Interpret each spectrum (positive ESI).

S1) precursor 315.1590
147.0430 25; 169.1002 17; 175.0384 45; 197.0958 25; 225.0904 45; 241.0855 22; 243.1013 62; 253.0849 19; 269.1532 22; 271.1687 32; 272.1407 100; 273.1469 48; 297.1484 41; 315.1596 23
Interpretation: Losses from the precursor: CO2 to 271.1687, CH2O2 to 269.1532, C6H10O4 to 169.1002. Peaks explained: 225.0904 C15H13O2+, 175.0384 C10H7O3+. The ion is C19H23O4+. Estimated probability 1.00. RT 283 s.

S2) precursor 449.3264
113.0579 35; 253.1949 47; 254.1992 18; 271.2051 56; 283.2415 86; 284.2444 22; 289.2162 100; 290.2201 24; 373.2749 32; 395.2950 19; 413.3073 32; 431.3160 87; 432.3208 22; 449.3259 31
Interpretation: Ion C27H45O5+, likely [M+H]+ of C27H44O5; structure open. RT 254 s.

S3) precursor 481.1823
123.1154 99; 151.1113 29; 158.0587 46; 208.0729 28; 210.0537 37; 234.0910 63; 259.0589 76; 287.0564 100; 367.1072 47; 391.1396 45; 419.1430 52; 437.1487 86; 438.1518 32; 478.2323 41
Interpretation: Tentative composition C25H30NaO8+. This ion alone may not settle the call. RT 287 s.

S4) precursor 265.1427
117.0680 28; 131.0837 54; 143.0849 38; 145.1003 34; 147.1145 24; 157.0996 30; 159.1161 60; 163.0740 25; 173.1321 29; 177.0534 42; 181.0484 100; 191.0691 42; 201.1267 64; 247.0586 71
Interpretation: Losses from the precursor: CH2O2 + H2O to 201.1267. Peaks explained: 201.1267 C14H17O+, 181.0484 C9H9O4+, 159.1161 C12H15+. Ion C15H21O4+, likely [M+H]+ of C15H20O4; structure open. Estimated probability 0.82. RT 168 s.

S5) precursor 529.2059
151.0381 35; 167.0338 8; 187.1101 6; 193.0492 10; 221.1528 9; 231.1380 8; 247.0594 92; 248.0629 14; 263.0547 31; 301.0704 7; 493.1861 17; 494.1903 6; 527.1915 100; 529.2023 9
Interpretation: Tentative composition C28H33O10+. This ion alone may not settle the call. RT 240 s.

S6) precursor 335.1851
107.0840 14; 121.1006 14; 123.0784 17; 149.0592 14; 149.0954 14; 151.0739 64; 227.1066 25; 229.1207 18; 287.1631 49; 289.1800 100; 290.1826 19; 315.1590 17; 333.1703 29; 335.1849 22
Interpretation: Peaks explained: 287.1631 C18H23O3+, 229.1207 C15H17O2+, 151.0739 C9H11O2+, 149.0592 C9H9O2+. Ion C19H27O5+, likely [M+H]+ of C19H26O5; structure open. Estimated probability 0.83. RT 218 s.

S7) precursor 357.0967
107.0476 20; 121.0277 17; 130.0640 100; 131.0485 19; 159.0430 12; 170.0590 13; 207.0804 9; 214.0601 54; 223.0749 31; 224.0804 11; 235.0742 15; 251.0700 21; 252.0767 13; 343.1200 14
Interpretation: Main product ions: 223.0749 C15H11O2+, 131.0485 C9H7O+, 121.0277 C7H5O2+, 107.0476 C7H7O+. The ion is C19H17O7+. Estimated probability 1.00. RT 216 s.

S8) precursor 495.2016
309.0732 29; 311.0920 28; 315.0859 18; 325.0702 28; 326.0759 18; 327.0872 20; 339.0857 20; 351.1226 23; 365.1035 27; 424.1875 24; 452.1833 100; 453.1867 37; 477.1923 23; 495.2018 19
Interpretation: Candidate ion formulas, none certain: C29H27N4O4+ (score 0.18, explains 91%). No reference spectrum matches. RT 230 s.

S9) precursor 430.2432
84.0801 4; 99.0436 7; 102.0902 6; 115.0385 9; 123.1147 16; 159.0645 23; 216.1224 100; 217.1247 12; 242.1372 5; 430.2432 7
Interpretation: Assigned ions: 216.1224 C10H18NO4+, 159.0645 C7H11O4+, 115.0385 C5H7O3+, 99.0436 C5H7O2+. [M+H]+ of C21H35NO8, probably COC(=O)CCC(=O)OCCN1C(C)(C)CC(OC(=O)CCC(=O)OC)CC1(C)C. Likely class: Carboxylic acids and derivatives. Estimated probability 0.77. RT 179 s.
Candidates for C21H35NO8 [M+H]+, with the chance of each: COC(=O)CCC(=O)OCCN1C(C)(C)CC(OC(=O)CCC(=O)OC)CC1(C)C, p=0.77; other, p=0.23

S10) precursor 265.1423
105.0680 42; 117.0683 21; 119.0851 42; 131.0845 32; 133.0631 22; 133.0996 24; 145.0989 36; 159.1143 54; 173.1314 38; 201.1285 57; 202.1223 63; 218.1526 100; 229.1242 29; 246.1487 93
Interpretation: Losses from the precursor: C5H8O4 to 133.0996, C6H10O4 to 119.0851. The ion is C15H21O4+. Much of the strong signal is not assigned to this ion. RT 220 s.

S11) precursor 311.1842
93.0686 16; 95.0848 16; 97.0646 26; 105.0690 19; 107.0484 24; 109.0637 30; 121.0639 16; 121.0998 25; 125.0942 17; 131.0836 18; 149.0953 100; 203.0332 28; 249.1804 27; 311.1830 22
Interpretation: Peaks explained: 149.0953 C10H13O+, 109.0637 C7H9O+, 97.0646 C6H9O+. Ion C17H27O5+, likely [M+H]+ of C17H26O5; structure open. Estimated probability 0.76. RT 186 s.

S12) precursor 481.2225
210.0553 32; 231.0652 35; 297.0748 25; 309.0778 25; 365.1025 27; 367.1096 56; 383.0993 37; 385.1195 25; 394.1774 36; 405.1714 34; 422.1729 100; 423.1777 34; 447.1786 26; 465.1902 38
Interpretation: No confident formula. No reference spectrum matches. RT 284 s.

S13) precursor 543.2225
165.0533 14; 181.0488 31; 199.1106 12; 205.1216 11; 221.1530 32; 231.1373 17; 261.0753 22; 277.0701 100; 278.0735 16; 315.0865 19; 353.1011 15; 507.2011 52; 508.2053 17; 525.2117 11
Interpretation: Candidate ion formulas, none certain: C30H31N4O6+ (score 0.13, explains 100%). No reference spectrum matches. RT 256 s.

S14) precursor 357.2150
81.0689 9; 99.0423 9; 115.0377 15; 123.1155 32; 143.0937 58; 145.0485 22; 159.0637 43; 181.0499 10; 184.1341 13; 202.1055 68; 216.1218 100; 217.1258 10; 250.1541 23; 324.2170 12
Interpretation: Probably not a sample metabolite as such: magnesium adduct ion, MgC17H34N2O2Cl+. Estimated probability 0.51. RT 177 s.

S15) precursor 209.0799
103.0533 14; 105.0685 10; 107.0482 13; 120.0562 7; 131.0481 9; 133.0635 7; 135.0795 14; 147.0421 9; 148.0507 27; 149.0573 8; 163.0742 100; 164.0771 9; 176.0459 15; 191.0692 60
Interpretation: Losses from the precursor: H2O to 191.0692, CH2O2 to 163.0742, C2H2O3 to 135.0795. Peaks explained: 191.0692 C11H11O3+, 163.0742 C10H11O2+, 103.0533 C8H7+. [M+H]+ of C11H12O4, probably 3,4-Dimethoxycinnamic acid, COc1ccc(C=CC(=O)O)cc1OC. Likely class: Cinnamic acids and derivatives. Estimated probability 0.78. RT 167 s.
Candidates for C11H12O4 [M+H]+, with the chance of each: 3,4-Dimethoxycinnamic acid, COc1ccc(C=CC(=O)O)cc1OC, p=0.78; 3-hydroxy-5,6-dimethoxy-2,3-dihydroinden-1-one, COc1cc2c(cc1OC)C(O)CC2=O, p=0.05; other, p=0.17

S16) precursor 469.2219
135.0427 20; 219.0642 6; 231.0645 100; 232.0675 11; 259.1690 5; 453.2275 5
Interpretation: Main product ions: 231.0645 C13H11O4+, 219.0642 C12H11O4+, 135.0427 C8H7O2+. [M+H]+ of C27H32O7; a weak lead is COc1ccc(-c2cc3c(c(=O)o2)CC2(O)C(C)(CCC4(O)C(C)(C)CCC(=O)C42C)O3)cc1 or something close to it. Estimated probability 0.51. RT 258 s.
Candidates for C27H32O7 [M+H]+, with the chance of each: Terreulactone C, COc1ccc(-c2cc3c(c(=O)o2)CC2(O)C(C)(CCC4(O)C(C)(C)C(=O)CCC24C)O3)cc1, p=0.27; COc1ccc(-c2cc3c(c(=O)o2)CC2(O)C(C)(CCC4(O)C(C)(C)CCC(=O)C42C)O3)cc1, p=0.09; Yaminterritrem B, COc1ccc(-c2cc(=O)c3c(o2)OC2(C)CCC4(O)C5(CCC(O)(OC5)C4(C)C)C2C3)cc1, p=0.07; COc1ccc(-c2cc3c(c(=O)o2)CC2C(C)(CCC4(O)C(C)(C)C(O)CC(=O)C24C)O3)cc1, p=0.05; other, p=0.52

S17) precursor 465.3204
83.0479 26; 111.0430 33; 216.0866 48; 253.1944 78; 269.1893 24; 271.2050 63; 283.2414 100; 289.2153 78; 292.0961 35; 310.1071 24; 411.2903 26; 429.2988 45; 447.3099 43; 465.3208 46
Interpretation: Losses from the precursor: 2 H2O to 429.2988. Fragments: 289.2153 C19H29O2+, 283.2414 C21H31+. Tentative composition C27H45O6+. Estimated probability 0.78. RT 229 s.
Candidates for C27H44O6 [M+H]+, with the chance of each: CC1COC2(OC3CC4C5CC(O)C6CC(O)CCC6(C)C5CCC4(C)C3C2C)C(O)C1O, p=0.21; CC1COC2(OC3CC4C5CC(O)C6CC(O)CCC6(C)C5C(O)CC4(C)C3C2C)C(O)C1, p=0.03; other, p=0.76

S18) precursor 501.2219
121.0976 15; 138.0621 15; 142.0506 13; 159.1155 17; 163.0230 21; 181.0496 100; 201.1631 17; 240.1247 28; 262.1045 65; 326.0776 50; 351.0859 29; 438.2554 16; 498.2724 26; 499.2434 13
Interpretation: Low-mass fragments fit 159.1155 C12H15+. No confident formula. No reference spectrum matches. RT 194 s.

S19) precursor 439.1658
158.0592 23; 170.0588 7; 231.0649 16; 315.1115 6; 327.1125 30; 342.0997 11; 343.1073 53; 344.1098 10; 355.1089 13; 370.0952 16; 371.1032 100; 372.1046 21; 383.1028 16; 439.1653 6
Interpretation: Losses from the precursor: C4H8 to 383.1028, C5H8 to 371.1032. Assigned ions: 343.1073 C26H15O+, 327.1125 C26H15+, 158.0592 C10H8NO+. Ion C27H23N2O4+, likely [M+H]+ of C27H22N2O4; structure open. RT 285 s.

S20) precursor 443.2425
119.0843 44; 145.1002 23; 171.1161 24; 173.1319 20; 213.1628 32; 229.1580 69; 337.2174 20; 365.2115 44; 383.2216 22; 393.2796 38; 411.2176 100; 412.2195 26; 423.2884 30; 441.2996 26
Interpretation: Fragments: 229.1580 C16H21O+, 213.1628 C16H21+, 173.1319 C13H17+, 171.1161 C13H15+, 145.1002 C11H13+, 119.0843 C9H11+. Tentative composition C26H35O6+. Estimated probability 0.84. RT 260 s.

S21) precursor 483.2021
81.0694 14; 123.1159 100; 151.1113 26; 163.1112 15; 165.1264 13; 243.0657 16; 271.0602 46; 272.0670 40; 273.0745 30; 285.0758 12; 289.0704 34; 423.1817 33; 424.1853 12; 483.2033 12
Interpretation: Low-mass fragments fit 165.1264 C11H17O+, 163.1112 C11H15O+, 151.1113 C10H15O+, 123.1159 C9H15+, 81.0694 C6H9+. Candidate ion formulas, none certain: C28H27N4O4+ (score 0.16, explains 96%). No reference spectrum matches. RT 253 s.

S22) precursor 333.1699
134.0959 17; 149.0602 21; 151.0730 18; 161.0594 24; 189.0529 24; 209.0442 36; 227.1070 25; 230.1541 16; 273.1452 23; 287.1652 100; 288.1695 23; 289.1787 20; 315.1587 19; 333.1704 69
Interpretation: Losses from the precursor: H2O to 315.1587, CO2 to 289.1787. Low-mass fragments fit 134.0959 C9H12N+. No confident formula. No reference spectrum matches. RT 224 s.

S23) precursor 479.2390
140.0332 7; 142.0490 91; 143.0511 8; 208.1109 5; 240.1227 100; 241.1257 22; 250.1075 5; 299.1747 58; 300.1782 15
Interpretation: Losses from the precursor: C6H12O6 to 299.1747. [2M+H]+ of C12H17NO4; a weak lead is Dihydroisoflavipucine, Cc1cc2c(c(=O)[nH]1)OC(C(O)CC(C)C)O2 or something close to it. This ion alone may not settle the call. Estimated probability 0.52. RT 194 s.

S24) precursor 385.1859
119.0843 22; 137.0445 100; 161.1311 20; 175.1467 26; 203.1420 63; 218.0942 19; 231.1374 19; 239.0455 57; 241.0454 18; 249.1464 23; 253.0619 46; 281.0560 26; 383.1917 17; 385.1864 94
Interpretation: Low-mass fragments fit 161.1311 C12H17+, 119.0843 C9H11+. Candidate ion formulas, none certain: C20H25N4O4+ (score 0.10, explains 68%). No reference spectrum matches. RT 210 s.

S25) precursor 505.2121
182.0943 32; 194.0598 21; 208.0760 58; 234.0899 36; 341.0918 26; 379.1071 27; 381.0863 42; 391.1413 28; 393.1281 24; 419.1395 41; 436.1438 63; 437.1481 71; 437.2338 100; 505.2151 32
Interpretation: Losses from the precursor: C5H8 to 437.1481. No confident formula. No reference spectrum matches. RT 278 s.

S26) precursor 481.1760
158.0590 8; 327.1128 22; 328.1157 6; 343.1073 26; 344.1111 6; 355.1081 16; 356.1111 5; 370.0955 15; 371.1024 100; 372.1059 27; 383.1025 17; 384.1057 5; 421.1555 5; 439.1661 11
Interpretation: Main product ions: 371.1024 C27H15O2+, 343.1073 C26H15O+, 327.1128 C26H15+. Tentative composition C29H25N2O5+. Estimated probability 0.57. RT 290 s.
Candidates for C29H24N2O5 [M+H]+, with the chance of each: C=CC(C)(C)c1[nH]c2ccccc2c1C1=C(O)C(=O)C(c2c[nH]c3ccccc23)=C(OC(C)=O)C1=O (in silico), p=0.05; CC(=O)OC1=C(c2c(CC=C(C)C)[nH]c3ccccc23)C(=O)C(O)=C(c2c[nH]c3ccccc23)C1=O (in silico), p=0.03; C=CC(C)(C)c1[nH]c2ccccc2c1C1=C(OC(C)=O)C(=O)C(c2c[nH]c3ccccc23)=C(O)C1=O (in silico), p=0.03; other, p=0.89

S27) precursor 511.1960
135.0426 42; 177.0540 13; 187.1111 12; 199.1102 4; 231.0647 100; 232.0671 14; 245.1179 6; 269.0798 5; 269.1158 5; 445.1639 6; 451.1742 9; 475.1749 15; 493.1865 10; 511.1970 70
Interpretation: No confident formula. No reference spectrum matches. RT 269 s.

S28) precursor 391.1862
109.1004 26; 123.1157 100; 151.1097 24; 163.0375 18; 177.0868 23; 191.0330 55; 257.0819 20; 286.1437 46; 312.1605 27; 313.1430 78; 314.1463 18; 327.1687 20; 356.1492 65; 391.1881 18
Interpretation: Losses from the precursor: CH2O2 + H2O to 327.1687. Low-mass fragments fit 123.1157 C9H15+, 109.1004 C8H13+. No confident formula. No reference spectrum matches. RT 224 s.

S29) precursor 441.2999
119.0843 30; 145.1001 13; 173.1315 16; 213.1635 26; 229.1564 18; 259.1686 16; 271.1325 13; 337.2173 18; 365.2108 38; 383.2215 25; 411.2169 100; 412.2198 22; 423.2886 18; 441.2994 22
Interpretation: Losses from the precursor: H2O to 423.2886. Low-mass fragments fit 173.1315 C13H17+, 145.1001 C11H13+, 119.0843 C9H11+. No confident formula. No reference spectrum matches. RT 259 s.

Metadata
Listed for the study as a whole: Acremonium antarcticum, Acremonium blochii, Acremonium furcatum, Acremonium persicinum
Instrument: impact HD
Preparation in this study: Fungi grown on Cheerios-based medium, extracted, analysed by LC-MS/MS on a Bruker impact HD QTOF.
Medium: Cheerios-based medium
Method: LC-MS/MS, Bruker impact HD
Project: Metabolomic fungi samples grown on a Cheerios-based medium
Tags: Metabolomic, fungi, Microbes, Cheerios
